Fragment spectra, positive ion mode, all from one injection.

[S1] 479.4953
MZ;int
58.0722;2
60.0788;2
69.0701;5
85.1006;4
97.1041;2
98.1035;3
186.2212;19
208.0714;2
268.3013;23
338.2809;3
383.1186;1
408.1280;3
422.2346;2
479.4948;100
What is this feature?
Best ion formula, uncertain: C31H63N2O+. A better scan would help confirm this. Eluted at 17.2 min.

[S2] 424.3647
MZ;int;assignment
57.0703;4;C4H9+
71.0881;8;
85.1032;7;
89.0605;100;
109.0347;5;
130.1573;28;
131.1651;5;
133.0861;94;
156.1407;8;
158.1926;6;
177.1112;14;
186.2237;7;
239.1497;67;C10H23O6+
393.2042;5;
Identity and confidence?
Likely Laureth-5, CCCCCCCCCCCCOCCOCCOCCOCCOCCO or a close isomer (C22H46O6, [M+NH4]+). Class: Organooxygen compounds. Eluted at 17.3 min.
Structure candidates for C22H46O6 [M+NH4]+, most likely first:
  Laureth-5, CCCCCCCCCCCCOCCOCCOCCOCCOCCO (47%)
  CCCCCCCCCCC(C)OCCOCCOCCOCCOCCO (17%)
  CCCCCCCCCC(CC)OCCOCCOCCOCCOCCO (9%)
  CCCCCCCC(CCCC)OCCOCCOCCOCCOCCO (4%)
  other (23%)

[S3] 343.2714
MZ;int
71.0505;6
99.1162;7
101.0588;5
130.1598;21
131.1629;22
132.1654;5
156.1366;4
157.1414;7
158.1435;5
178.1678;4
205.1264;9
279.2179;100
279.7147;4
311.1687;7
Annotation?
Formula: undetermined. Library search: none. Eluted at 17.3 min.

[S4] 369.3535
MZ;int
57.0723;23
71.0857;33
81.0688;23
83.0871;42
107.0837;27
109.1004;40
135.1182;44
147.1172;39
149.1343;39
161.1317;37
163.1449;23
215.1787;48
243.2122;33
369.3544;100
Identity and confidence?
Formula: undetermined. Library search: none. Eluted at 17.3 min.

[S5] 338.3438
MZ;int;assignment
57.0699;74;C4H9+
67.0546;55;C5H7+
69.0701;51;C5H9+
83.0844;85;C6H11+
95.0861;53;C7H11+
97.1020;100;C7H13+
100.0746;57;C5H10NO+
114.0925;30;
121.1009;69;C9H13+
139.1132;29;
142.1233;40;C8H16NO+
303.3063;35;
321.3162;33;C22H41O+ (loss of NH3)
338.3433;85;C22H44NO+ precursor
Best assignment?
A weak lead: FA 22:1 amide, C22H43NO, [M+H]+. Eluted at 17.3 min.

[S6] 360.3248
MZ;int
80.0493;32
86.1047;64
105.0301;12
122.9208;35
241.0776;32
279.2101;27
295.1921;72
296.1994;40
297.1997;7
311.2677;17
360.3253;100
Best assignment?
The ion is C22H43NNaO+. This ion alone may not settle the call. Some main peaks are unassigned, so the spectrum may be mixed. Eluted at 17.3 min.

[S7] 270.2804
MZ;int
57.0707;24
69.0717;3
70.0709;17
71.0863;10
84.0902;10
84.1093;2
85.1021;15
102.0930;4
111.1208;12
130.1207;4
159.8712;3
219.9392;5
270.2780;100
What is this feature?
The ion is C17H36NO+. A better scan would help confirm this. Eluted at 17.3 min.

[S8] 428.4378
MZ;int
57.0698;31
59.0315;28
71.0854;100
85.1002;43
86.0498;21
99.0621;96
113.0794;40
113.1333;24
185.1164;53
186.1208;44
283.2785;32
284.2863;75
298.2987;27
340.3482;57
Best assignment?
Formula: undetermined. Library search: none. Eluted at 17.3 min.

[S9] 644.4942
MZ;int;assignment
80.0526;5;
87.0435;5;C4H7O2+
89.0598;82;C4H9O2+
133.0861;100;C6H13O3+
135.1041;7;
162.9509;6;
177.1118;34;C8H17O4+
221.1383;11;C10H21O5+
259.1160;6;C12H19O6+
265.1682;6;
279.1563;4;C16H23O4+
459.2808;32;C20H43O11+
460.2963;6;
644.4944;10;C32H70NO11+ precursor
What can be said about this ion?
Likely formula C32H66O11 ([M+NH4]+, ion C32H70NO11+). Class: Organooxygen compounds. Eluted at 17.4 min.
Structure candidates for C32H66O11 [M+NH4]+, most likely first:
  CCCCCCCCCCCCOCCOCCOCCOCCOCCOCCOCCOCCOCCOCCO (37%)
  CC(C)CC(C)CC(CC(C)C)OCCOCCOCCOCCOCCOCCOCCOCCOCCOCCO (6%)
  CCCCCCCCCCC(C)OCCOCCOCCOCCOCCOCCOCCOCCOCCOCCO (in silico) (4%)
  other (53%)

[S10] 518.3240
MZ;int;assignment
85.1005;13;C6H13+
86.0983;24;
104.1081;9;
146.9813;80;C2H5NaO4P+
313.2743;44;C19H37O3+
335.2575;4;
403.2086;6;
404.0882;3;
407.4416;3;
450.2901;4;
459.2501;100;C21H41NaO7P+ (loss of C3H9N)
460.2569;8;
478.3337;3;
518.3237;31;C24H50NNaO7P+ precursor
What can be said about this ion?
A weak lead: LPC 16:0, C24H50NO7P, [M+Na]+. Eluted at 17.4 min.

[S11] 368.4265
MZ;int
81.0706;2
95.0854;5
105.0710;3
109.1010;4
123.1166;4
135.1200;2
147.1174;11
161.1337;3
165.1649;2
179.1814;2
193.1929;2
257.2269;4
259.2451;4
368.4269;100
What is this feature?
Candidate ion formulas, none certain: C25H54N+ (41% of fragment height). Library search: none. Eluted at 17.4 min.

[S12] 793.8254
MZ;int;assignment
86.0974;4;
93.0665;2;
130.1609;4;
158.1922;3;
184.0752;8;
186.2248;2;
187.2263;2;
284.0015;2;
341.3541;93;C21H45N2O+
342.3580;12;
453.4786;100;C29H61N2O+
454.4823;14;
478.3250;3;
571.4754;2;
Annotation?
Best ion formula, uncertain: C50H105N4O2+. A better scan would help confirm this. Eluted at 17.4 min.
Structure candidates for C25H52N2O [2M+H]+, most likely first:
  1,3-didodecylurea, CCCCCCCCCCCCNC(=O)NCCCCCCCCCCCC (30%)
  other (70%)

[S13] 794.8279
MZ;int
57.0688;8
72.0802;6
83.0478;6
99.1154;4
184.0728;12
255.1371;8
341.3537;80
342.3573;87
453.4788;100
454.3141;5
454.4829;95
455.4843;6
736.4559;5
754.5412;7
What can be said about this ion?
Formula: undetermined. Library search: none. Eluted at 17.5 min.

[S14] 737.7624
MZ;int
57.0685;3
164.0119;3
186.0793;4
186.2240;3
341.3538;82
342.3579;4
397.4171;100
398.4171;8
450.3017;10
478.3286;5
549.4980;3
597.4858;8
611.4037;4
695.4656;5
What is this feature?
Best ion formula, uncertain: C46H97N4O2+. A better scan would help confirm this. Eluted at 17.5 min.

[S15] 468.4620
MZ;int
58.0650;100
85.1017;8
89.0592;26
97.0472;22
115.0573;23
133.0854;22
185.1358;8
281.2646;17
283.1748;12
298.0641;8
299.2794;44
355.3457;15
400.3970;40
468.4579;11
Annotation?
Formula: undetermined. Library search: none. Eluted at 17.6 min.

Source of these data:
Sample origin: Mus musculus
MS platform: 6545 Q-TOF LC/MS
Treatment: ARDS, engineered EVs (IL4)
Health: ARDS
Extract: chloroform-methanol-water (1:3:1)
Material: bronchoalveolar lavage fluid
Latitude and longitude as deposited: 40.00 N, 83.02 W
Title: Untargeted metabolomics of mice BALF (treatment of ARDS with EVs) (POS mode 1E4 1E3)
